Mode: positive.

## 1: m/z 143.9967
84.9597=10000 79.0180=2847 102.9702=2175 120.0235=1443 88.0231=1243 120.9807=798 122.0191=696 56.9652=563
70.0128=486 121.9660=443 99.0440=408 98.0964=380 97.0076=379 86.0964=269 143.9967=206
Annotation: Reads as inorganic or metal-containing ion. A better scan would help confirm this. (p = 0.78). Observed at 3.8 min.

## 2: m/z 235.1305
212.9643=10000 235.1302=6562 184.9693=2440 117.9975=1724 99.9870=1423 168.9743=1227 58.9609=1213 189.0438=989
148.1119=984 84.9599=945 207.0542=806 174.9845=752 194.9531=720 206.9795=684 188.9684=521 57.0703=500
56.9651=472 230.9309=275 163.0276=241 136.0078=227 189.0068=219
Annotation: Tentative composition C12H20NaO3+. A better scan would help confirm this. Some main peaks are unassigned, so the spectrum may be mixed. Observed at 3.8 min.

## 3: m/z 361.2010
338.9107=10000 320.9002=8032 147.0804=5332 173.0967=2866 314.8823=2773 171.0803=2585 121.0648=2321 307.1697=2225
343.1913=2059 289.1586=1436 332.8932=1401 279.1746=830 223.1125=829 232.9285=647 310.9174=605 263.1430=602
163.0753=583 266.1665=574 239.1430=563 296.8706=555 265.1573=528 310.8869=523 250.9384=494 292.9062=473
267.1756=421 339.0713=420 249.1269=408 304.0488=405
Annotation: Ion C21H29O5+, likely [M+H]+ of C21H28O5; structure open. Some main peaks are unassigned, so the spectrum may be mixed. Observed at 3.8 min.

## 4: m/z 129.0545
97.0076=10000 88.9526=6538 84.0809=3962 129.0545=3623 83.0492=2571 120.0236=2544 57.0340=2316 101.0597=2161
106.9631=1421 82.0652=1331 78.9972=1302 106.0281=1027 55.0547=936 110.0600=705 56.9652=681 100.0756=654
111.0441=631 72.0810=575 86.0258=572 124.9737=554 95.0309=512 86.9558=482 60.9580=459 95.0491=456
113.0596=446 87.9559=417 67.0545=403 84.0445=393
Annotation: Mass differences fit CO to 101.0597, CH2O2 to 83.0492. Fragments with one fitting formula: 111.0441 C6H7O2+, 101.0597 C5H9O2+, 83.0492 C5H7O+, 57.0340 C3H5O+, 55.0547 C4H7+. No confident formula. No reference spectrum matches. Observed at 3.8 min.

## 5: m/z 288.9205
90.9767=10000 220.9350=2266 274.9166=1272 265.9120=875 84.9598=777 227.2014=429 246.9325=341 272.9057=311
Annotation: Reads as inorganic or metal-containing ion. (p = 0.80). Observed at 3.9 min.

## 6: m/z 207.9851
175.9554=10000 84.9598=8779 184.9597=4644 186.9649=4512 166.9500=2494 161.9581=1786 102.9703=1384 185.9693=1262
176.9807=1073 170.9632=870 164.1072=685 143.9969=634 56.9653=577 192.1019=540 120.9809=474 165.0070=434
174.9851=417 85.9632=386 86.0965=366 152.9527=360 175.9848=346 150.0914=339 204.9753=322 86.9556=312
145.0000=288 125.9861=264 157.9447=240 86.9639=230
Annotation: Reads as inorganic or metal-containing ion. (p = 0.80). Observed at 3.9 min.

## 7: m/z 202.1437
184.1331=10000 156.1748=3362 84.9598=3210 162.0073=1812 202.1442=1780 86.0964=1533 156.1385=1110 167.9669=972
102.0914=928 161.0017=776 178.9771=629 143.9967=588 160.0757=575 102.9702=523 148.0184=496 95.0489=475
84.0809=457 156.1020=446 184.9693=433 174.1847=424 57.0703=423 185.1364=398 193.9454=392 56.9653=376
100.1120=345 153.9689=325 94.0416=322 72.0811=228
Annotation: Tentative composition C10H20NO3+. (p = 0.88). Observed at 3.9 min.
Peaks: 57.0703: C4H9+; 84.0809: C5H10N+; 86.0964: C5H12N+; 95.0489: C6H7O+; 102.0914: C5H12NO+; 156.1020: C8H14NO2+ loss of C2H6O; 156.1385: C9H18NO+ loss of CH2O2; 184.1331: C10H18NO2+ loss of H2O; 202.1442: C10H20NO3+ precursor

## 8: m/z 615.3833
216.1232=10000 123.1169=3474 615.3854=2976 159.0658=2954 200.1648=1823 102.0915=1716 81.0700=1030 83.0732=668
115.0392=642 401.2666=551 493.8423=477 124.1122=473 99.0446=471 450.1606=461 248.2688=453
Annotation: Fragments with one fitting formula: 123.1169 C9H15+, 115.0392 C5H7O3+, 102.0915 C5H12NO+, 81.0700 C6H9+. Tentative formulas, best first: C31H55N2O10+ 0.11. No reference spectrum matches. Observed at 3.9 min.

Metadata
MS platform: Q Exactive
Study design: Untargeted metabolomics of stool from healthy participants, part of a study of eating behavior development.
Method: C18 RP-UHPLC, Q Exactive, positive mode
Run type: blank
Project: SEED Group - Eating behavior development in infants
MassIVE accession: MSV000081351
